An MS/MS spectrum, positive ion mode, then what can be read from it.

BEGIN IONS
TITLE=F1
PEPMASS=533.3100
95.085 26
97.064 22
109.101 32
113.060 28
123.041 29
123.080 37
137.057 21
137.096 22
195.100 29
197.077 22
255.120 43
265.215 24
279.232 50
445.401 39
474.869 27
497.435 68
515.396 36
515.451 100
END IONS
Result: Ion formula probably C30H45O8+. This scan alone may not settle the call. Retention 568 s.

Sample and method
Acquired on: LTQ Velos ETD
Method: LC-MS/MS lipidomics, positive mode
Run type: pooled QC
Study: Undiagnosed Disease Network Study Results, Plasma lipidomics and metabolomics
